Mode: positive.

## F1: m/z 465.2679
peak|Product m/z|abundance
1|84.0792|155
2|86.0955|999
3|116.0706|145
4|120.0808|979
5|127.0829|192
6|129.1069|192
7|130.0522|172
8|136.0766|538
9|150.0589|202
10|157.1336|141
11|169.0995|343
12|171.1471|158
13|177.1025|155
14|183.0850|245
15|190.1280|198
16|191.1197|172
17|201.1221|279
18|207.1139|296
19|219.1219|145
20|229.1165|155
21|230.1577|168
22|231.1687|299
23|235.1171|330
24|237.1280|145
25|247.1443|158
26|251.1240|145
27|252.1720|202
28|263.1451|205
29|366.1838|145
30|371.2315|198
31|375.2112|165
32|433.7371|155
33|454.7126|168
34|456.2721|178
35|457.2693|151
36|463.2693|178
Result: Ion C23H37N4O6+, likely [M+H]+ of C23H36N4O6; structure open. A better scan would help confirm this. Retention time: 2.8 min.
Assigned peaks: 84.0792 C5H10N+; 86.0955 C5H12N+; 116.0706 C5H10NO2+; 120.0808 C8H10N+; 136.0766 C8H10NO+; 157.1336 C8H17N2O+; 169.0995 C13H13+; 177.1025 C10H13N2O+; 183.0850 C6H15O6+; 191.1197 C11H15N2O+; 201.1221 C9H17N2O3+; 207.1139 C11H15N2O2+; 231.1687 C11H23N2O3+; 237.1280 C17H17O+; 247.1443 C14H19N2O2+; 251.1240 C9H19N2O6+; 366.1838 C21H24N3O3+ (loss of C2H13NO3)

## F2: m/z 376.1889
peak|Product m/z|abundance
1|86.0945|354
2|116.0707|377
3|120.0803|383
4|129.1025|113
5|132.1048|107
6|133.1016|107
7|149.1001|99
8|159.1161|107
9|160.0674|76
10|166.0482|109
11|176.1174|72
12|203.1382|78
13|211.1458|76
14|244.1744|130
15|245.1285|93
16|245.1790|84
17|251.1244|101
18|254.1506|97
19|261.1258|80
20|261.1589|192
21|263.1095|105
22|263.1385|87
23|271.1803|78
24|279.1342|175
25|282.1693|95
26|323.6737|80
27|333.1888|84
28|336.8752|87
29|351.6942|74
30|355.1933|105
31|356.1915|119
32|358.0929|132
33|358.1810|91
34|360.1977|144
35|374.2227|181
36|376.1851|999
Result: Tentative composition C19H26N3O5+. This ion alone may not settle the call. Retention time: 2.9 min.
Assigned peaks: 116.0707 C5H10NO2+; 120.0803 C8H10N+; 129.1025 C6H13N2O+; 133.1016 C10H13+; 159.1161 C12H15+; 166.0482 C8H8NO3+; 176.1174 C10H14N3+; 203.1382 C9H19N2O3+ (loss of C10H7NO2); 245.1285 C14H17N2O2+ (loss of C5H9NO3); 254.1506 C12H20N3O3+ (loss of C7H6O2); 261.1589 C15H21N2O2+ (loss of C4H5NO3); 263.1385 C14H19N2O3+ (loss of C5H7NO2); 271.1803 C17H23N2O+ (loss of C2H3NO4); 279.1342 C14H19N2O4+ (loss of C5H7NO); 282.1693 C15H24NO4+ (loss of C4H2N2O); 376.1851 C19H26N3O5+ (precursor)

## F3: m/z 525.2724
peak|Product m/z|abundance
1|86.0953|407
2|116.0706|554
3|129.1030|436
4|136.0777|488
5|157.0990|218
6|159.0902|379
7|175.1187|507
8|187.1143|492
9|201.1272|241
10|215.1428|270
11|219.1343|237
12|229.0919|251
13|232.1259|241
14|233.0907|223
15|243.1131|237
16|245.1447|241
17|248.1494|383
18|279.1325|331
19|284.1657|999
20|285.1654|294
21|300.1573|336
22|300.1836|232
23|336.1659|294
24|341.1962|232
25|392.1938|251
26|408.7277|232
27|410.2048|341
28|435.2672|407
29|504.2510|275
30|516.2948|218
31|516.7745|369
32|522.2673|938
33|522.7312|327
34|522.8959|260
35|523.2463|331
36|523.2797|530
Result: Fragments with one fitting formula: 116.0706 C5H10NO2+, 86.0953 C5H12N+. Retention time: 2.9 min.

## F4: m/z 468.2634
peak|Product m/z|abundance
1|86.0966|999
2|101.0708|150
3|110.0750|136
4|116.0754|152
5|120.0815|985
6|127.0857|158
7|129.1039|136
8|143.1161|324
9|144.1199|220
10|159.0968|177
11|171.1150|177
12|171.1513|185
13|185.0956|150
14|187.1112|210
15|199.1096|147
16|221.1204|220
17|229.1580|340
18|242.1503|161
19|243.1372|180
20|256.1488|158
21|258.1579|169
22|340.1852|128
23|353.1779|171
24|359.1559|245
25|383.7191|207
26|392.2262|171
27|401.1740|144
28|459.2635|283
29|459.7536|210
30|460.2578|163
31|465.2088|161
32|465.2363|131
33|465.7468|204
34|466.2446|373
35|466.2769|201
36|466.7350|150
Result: Fragments with one fitting formula: 101.0708 C4H9N2O+, 86.0966 C5H12N+. Retention time: 2.9 min.

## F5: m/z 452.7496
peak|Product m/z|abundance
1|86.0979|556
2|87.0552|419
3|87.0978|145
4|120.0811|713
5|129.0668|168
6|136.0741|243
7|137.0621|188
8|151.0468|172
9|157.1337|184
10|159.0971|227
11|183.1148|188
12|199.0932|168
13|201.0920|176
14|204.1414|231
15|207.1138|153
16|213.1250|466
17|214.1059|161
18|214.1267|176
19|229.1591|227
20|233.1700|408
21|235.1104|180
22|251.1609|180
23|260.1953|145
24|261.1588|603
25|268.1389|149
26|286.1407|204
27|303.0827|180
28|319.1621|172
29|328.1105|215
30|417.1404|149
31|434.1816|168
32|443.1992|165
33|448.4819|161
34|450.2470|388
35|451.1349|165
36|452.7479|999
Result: Fragments with one fitting formula: 120.0811 C8H10N+, 87.0552 C3H7N2O+, 86.0979 C5H12N+. Retention time: 3.0 min.

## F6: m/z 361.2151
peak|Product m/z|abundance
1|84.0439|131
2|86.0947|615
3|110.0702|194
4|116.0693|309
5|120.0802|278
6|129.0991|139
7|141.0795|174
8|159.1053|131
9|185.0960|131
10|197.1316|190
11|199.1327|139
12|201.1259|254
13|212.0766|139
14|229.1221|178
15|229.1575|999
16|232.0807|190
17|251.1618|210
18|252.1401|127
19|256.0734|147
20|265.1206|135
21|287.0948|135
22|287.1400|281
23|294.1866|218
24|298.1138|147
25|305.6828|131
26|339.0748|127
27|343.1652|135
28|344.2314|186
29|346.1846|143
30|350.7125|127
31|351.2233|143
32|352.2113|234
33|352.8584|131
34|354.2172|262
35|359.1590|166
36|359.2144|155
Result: Fragments with one fitting formula: 116.0693 C5H10NO2+, 86.0947 C5H12N+. Retention time: 3.0 min.

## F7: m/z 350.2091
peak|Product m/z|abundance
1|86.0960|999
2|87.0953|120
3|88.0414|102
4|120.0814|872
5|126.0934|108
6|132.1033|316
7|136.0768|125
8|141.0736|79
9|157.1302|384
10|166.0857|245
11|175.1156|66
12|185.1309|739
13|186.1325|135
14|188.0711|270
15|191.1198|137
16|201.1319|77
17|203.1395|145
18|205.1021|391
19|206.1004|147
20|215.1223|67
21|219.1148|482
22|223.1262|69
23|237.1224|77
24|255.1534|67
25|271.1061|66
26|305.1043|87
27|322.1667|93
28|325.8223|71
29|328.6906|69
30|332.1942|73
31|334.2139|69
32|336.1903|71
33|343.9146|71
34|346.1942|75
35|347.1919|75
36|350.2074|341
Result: [M+H]+ of C18H27N3O4; a weak lead is Ala-Leu-Phe, CC(C)CC(NC(=O)C(C)N)C(=O)NC(Cc1ccccc1)C(=O)O or something close to it. Class: Polypeptides. Retention time: 3.0 min.
Candidates for C18H27N3O4 [M+H]+, with the chance of each: Ala-Leu-Phe, CC(C)CC(NC(=O)C(C)N)C(=O)NC(Cc1ccccc1)C(=O)O, p=40%; Ala-Ile-Phe, CCC(C)C(NC(=O)C(C)N)C(=O)NC(Cc1ccccc1)C(=O)O, p=4%; Ala-Phe-Leu, CC(C)CC(NC(=O)C(Cc1ccccc1)NC(=O)C(C)N)C(=O)O, p=3%; not listed, p=53%
Assigned peaks: 86.0960 C5H12N+; 120.0814 C8H10N+; 132.1033 C6H14NO2+; 136.0768 C8H10NO+; 166.0857 C9H12NO2+ (loss of C9H16N2O2); 185.1309 C14H17+ (loss of C4H11N3O4); 188.0711 C11H10NO2+ (loss of C7H18N2O2); 191.1198 C11H15N2O+ (loss of C7H13NO3); 203.1395 C9H19N2O3+ (loss of C9H9NO); 205.1021 C16H13+ (loss of C2H15N3O4); 237.1224 C12H17N2O3+ (loss of C6H11NO); 332.1942 C18H26N3O3+ (loss of H2O); 336.1903 C17H26N3O4+ (loss of CH2); 350.2074 C18H28N3O4+ (precursor)

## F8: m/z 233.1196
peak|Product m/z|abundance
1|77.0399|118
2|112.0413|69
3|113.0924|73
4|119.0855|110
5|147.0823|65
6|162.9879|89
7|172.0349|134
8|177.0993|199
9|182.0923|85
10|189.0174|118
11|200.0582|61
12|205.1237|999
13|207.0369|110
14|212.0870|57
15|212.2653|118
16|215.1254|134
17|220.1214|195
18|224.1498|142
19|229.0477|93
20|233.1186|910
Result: Precursor loses CO to 205.1237. Formula candidates: C14H17O3+, score 0.11. Retention time: 3.0 min.

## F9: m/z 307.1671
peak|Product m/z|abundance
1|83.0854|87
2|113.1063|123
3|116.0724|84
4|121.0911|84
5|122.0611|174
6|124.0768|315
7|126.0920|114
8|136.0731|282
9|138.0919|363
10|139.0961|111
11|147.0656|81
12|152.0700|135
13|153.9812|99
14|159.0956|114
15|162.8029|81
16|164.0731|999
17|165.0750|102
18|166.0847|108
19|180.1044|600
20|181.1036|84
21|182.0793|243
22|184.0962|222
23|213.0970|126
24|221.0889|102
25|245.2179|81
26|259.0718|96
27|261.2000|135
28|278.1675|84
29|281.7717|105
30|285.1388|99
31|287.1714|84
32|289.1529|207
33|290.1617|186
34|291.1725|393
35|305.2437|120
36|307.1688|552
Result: Fragments with one fitting formula: 113.1063 C6H13N2+, 83.0854 C6H11+. Formula candidates: C13H27N2O4S+, score 0.11. Retention time: 3.1 min.

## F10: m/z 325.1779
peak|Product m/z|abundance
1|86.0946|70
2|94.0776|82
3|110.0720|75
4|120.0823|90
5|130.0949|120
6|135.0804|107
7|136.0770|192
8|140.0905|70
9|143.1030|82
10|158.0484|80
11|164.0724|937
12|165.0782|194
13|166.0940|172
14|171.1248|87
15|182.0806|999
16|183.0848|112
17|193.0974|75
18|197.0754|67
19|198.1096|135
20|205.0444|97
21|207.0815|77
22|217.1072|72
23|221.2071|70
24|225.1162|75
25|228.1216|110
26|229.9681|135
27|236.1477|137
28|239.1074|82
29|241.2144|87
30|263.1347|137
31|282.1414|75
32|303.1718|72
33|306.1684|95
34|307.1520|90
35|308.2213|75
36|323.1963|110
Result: Tentative composition C16H25N2O5+. A better scan would help confirm this. Retention time: 3.1 min.

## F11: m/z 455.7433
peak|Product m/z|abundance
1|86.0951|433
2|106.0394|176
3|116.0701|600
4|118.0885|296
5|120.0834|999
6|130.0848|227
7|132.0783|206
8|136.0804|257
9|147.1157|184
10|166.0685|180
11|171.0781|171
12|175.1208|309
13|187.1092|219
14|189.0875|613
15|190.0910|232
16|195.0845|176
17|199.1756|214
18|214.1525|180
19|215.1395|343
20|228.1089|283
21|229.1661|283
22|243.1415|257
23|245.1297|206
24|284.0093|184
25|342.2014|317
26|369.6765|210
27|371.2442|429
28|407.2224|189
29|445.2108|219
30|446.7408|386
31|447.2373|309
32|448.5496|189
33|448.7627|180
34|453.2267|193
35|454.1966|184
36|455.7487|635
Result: Fragments with one fitting formula: 116.0701 C5H10NO2+, 86.0951 C5H12N+. Retention time: 3.2 min.

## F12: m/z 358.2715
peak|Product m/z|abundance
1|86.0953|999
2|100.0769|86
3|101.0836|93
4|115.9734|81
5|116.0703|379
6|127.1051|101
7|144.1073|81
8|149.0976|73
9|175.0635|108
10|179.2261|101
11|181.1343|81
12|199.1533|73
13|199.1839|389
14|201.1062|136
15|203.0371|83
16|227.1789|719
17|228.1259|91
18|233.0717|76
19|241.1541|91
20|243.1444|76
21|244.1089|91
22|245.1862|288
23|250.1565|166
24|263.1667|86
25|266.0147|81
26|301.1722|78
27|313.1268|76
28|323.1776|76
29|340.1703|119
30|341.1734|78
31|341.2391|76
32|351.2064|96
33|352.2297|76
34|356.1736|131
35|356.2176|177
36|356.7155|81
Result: Tentative composition C18H36N3O4+. Retention time: 3.2 min.
Candidates for C18H35N3O4 [M+H]+, with the chance of each: Leu-leu-leu, CC(C)CC(N)C(=O)NC(CC(C)C)C(=O)NC(CC(C)C)C(=O)O, p=21%; Ile-Ile-Ile, CCC(C)C(N)C(=O)NC(C(=O)NC(C(=O)O)C(C)CC)C(C)CC, p=9%; Leu-Ile-Ile, CCC(C)C(NC(=O)C(NC(=O)C(N)CC(C)C)C(C)CC)C(=O)O, p=4%; Leu-Leu-Ile, CCC(C)C(NC(=O)C(CC(C)C)NC(=O)C(N)CC(C)C)C(=O)O, p=4%; Leu-Ile-Leu, CCC(C)C(NC(=O)C(N)CC(C)C)C(=O)NC(CC(C)C)C(=O)O, p=3%; not listed, p=59%
Assigned peaks: 86.0953 C5H12N+; 100.0769 C5H10NO+; 116.0703 C5H10NO2+; 149.0976 C10H13O+; 181.1343 C10H17N2O+ (loss of C8H19NO3); 227.1789 C17H23+ (loss of CH13N3O4); 241.1541 C12H21N2O3+ (loss of C6H15NO); 245.1862 C12H25N2O3+ (loss of C6H11NO)

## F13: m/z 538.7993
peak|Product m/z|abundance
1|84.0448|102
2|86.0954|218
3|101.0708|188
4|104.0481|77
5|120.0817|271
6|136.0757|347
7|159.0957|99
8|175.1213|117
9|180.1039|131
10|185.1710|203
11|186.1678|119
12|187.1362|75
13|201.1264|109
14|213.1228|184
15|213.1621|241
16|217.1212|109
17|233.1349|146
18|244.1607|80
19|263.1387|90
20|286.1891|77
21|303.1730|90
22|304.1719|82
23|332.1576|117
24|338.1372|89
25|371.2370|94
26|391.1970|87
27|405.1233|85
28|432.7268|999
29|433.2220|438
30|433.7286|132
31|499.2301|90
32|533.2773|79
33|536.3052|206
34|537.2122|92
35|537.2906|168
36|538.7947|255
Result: Fragments with one fitting formula: 101.0708 C4H9N2O+, 86.0954 C5H12N+, 84.0448 C4H6NO+. Retention time: 3.3 min.

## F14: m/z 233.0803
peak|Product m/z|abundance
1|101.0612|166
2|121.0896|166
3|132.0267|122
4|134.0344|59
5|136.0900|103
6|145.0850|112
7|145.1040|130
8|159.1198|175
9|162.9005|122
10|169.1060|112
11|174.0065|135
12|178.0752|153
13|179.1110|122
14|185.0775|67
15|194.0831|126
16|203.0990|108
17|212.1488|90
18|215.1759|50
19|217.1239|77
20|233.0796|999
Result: Tentative composition C11H14NaO4+. This ion alone may not settle the call. Retention time: 3.5 min.

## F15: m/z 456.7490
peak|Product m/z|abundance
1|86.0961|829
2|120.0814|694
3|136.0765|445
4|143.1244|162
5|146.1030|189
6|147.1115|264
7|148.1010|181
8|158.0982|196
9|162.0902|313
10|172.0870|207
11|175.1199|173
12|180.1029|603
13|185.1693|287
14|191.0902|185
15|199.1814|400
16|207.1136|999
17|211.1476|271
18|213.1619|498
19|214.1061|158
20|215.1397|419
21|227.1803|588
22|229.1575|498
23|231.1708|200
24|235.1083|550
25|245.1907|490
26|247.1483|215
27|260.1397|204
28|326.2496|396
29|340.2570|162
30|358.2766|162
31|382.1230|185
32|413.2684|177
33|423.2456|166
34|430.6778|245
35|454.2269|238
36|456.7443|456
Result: Fragments with one fitting formula: 147.1115 C6H15N2O2+, 86.0961 C5H12N+. Retention time: 3.6 min.

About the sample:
Sample origin: Mus musculus
Mass spectrometer: maXis
Preparation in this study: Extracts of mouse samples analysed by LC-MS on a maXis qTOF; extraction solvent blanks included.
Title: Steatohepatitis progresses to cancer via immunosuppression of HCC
Tags: HCC, NAFLD, NASH
